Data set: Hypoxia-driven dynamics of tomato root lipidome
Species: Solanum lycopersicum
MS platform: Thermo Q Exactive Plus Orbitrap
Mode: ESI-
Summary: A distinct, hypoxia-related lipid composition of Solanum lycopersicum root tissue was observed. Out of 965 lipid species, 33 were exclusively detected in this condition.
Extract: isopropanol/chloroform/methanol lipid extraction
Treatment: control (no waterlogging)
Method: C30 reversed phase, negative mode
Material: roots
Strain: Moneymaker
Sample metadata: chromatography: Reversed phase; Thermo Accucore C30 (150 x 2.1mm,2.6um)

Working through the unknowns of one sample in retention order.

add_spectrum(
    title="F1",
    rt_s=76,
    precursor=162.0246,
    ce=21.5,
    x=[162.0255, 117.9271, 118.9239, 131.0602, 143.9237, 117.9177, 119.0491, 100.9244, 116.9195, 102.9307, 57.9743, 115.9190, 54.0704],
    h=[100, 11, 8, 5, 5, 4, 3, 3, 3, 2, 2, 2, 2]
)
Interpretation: Reads as inorganic or metal-containing ion. Confidence 0.80.

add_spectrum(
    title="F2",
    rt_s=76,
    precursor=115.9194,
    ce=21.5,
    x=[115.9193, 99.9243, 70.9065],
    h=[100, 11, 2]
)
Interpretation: Reads as inorganic or metal-containing ion. A better scan would help confirm this. Confidence 0.78.

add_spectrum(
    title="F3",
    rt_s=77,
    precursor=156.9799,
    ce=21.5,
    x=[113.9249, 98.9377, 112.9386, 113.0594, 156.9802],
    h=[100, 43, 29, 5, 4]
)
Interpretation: Reads as inorganic or metal-containing ion. Confidence 0.80. The spectrum may be mixed.

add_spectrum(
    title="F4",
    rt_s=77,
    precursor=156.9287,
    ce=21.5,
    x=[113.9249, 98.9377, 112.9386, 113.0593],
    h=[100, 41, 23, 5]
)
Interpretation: Reads as inorganic or metal-containing ion. Confidence 0.80. The spectrum may be mixed.

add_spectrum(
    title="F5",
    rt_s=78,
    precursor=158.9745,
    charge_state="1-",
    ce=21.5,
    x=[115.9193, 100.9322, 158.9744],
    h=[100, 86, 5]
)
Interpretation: Reads as inorganic or metal-containing ion. Confidence 0.80.

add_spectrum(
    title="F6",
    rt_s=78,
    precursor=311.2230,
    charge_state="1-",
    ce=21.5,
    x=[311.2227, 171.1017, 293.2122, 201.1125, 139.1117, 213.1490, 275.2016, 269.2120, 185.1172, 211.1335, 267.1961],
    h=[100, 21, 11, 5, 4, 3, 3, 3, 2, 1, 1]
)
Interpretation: C18H31O4-; most likely C18H32O4 as [M-H]-. No structure assigned. Confidence 0.98.
Possible structures for C18H32O4 [M-H]- (probability): CCCCCC1OC1CC1OC1CCCCCCCC(=O)O: 0.18; not listed: 0.82
Peak formulas, by exact mass: m/z 171.1017 C9H15O3-; m/z 201.1125 C10H17O4-; m/z 211.1335 C12H19O3-; m/z 213.1490 C12H21O3- (loss of C6H10O); m/z 267.1961 C16H27O3- (loss of C2H4O); m/z 269.2120 C16H29O3- (loss of C2H2O); m/z 275.2016 C18H27O2- (loss of 2 H2O); m/z 293.2122 C18H29O3- (loss of H2O); m/z 311.2227 C18H31O4- precursor

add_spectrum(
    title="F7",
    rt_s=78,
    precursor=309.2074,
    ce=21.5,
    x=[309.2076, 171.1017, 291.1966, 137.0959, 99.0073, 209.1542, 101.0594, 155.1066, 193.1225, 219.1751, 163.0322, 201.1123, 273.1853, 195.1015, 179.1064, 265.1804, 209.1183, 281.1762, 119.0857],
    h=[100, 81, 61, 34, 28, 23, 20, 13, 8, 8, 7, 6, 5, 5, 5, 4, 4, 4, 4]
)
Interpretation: Ion formula C18H29O4-; adduct and structure open. A better scan would help confirm this. Confidence 0.97.
Peak formulas, by exact mass: m/z 119.0857 C9H11-; m/z 171.1017 C9H15O3-; m/z 193.1225 C12H17O2-; m/z 201.1123 C10H17O4-; m/z 209.1183 C12H17O3-; m/z 209.1542 C13H21O2-; m/z 219.1751 C15H23O- (loss of C3H6O3); m/z 265.1804 C16H25O3- (loss of C2H4O); m/z 273.1853 C18H25O2- (loss of 2 H2O); m/z 281.1762 C16H25O4- (loss of C2H4); m/z 291.1966 C18H27O3- (loss of H2O); m/z 309.2076 C18H29O4- precursor

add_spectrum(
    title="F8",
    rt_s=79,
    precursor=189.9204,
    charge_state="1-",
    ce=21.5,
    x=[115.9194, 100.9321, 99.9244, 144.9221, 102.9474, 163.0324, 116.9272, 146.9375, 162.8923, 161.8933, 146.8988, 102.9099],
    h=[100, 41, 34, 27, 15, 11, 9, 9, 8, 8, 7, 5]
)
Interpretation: Reads as inorganic or metal-containing ion. Confidence 0.80.

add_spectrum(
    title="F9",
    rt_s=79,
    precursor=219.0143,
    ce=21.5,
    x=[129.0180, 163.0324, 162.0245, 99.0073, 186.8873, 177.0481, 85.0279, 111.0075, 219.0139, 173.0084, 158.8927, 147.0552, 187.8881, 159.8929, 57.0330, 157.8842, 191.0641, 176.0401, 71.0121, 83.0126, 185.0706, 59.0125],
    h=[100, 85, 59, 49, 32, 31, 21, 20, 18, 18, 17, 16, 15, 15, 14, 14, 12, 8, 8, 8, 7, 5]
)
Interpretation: Ion formula C7H7O8-; adduct and structure open. A better scan would help confirm this.

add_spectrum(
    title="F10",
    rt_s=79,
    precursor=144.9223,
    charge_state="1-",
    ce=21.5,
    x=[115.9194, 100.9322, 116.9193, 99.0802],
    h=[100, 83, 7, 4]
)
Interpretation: Reads as inorganic or metal-containing ion. Confidence 0.80.

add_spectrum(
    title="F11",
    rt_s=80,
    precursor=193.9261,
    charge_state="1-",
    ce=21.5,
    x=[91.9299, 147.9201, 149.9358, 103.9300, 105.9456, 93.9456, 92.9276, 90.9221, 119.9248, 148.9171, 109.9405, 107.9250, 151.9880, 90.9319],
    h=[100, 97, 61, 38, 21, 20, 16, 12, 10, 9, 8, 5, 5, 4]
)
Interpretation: Reads as inorganic or metal-containing ion. Confidence 0.80.

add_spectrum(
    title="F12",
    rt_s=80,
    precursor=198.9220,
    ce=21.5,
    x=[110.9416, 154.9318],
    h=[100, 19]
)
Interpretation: Reads as inorganic or metal-containing ion. Confidence 0.80.

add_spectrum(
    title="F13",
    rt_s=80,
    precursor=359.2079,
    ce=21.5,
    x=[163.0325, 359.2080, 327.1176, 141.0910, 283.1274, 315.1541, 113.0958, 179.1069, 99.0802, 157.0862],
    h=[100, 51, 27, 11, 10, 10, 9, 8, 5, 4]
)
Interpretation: Best ion formula, uncertain: C18H31O7-. A better scan would help confirm this. Some main peaks are unassigned, so the spectrum may be mixed. The spectrum may be mixed.

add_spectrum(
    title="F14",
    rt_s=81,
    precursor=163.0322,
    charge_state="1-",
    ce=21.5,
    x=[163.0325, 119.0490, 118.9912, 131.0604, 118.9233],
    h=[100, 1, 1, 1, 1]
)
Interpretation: Reads as inorganic or metal-containing ion. A better scan would help confirm this. Confidence 0.78.

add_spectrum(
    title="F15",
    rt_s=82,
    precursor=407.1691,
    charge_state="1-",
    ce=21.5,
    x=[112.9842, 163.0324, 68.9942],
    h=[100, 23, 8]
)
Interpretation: Ion formula C19H26F3O6-; adduct and structure open. Another ion of the same compound would help confirm this.

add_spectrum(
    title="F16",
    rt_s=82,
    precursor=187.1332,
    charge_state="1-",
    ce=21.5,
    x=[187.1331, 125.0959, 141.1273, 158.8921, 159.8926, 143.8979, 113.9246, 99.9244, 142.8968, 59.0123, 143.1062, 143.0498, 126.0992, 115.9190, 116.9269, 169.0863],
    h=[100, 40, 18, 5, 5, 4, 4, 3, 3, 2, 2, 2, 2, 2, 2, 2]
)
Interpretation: Neutral losses: CH2O2 to 141.1273. No confident formula. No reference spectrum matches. The spectrum may be mixed.

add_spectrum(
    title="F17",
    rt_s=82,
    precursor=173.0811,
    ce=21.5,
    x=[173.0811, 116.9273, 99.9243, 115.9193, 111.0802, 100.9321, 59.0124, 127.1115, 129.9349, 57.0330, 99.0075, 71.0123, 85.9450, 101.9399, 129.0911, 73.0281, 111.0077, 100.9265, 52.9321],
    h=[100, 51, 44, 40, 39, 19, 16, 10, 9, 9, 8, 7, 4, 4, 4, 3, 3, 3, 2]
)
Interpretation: Reads as inorganic or metal-containing ion. Confidence 0.80.

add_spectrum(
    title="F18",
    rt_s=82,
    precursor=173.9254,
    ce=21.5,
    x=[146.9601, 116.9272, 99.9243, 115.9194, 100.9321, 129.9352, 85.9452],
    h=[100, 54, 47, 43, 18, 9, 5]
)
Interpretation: Reads as inorganic or metal-containing ion. Confidence 0.80.

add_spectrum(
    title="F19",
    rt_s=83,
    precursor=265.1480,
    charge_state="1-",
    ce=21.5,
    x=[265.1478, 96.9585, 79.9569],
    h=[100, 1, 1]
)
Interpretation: Ion formula C12H25O4S-; adduct and structure open. A better scan would help confirm this.
